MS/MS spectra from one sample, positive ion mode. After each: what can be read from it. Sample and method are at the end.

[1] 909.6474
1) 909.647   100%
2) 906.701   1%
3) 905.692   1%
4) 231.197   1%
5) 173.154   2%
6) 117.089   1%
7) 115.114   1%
Tentative composition C46H94NaO15+. This ion alone may not settle the call. Retention time: 459 s.

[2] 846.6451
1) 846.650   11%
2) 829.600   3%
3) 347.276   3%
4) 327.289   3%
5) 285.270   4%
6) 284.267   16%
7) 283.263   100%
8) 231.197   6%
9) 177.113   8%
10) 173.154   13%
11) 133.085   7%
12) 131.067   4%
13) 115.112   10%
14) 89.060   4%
Tentative composition C43H92NO14+. Class: Organooxygen compounds. This scan alone may not settle the call. Estimated probability 0.66. Retention time: 442 s.
Possible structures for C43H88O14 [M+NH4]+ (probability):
- CCCCOC(C)COC(C)COC(C)COC(C)COC(C)COC(C)COC(C)COC(C)COC(C)COC(C)COC(C)COC(C)COC(C)CO 0.17
- CCCCOCC(C)OCC(C)OCC(C)OCC(C)OCC(C)OCC(C)OCC(C)OCC(C)OCC(C)OCC(C)OCC(C)OCC(C)OCC(C)O (in silico) 0.06
- none of these 0.77

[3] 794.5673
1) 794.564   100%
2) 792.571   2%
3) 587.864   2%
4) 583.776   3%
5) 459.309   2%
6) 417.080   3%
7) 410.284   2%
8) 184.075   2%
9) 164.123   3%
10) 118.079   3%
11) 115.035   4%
Tentative composition C45H81NO8P+. Retention time: 430 s.

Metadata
Organism: Homo sapiens
Instrument: maXis
Side: Left
Method: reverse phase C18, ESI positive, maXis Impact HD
Clinical group: transplant recipients, chronic illness
Treatment: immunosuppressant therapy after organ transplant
Time: clinic visit
Material: axilla skin swab
Extract: methanol 100%
Project: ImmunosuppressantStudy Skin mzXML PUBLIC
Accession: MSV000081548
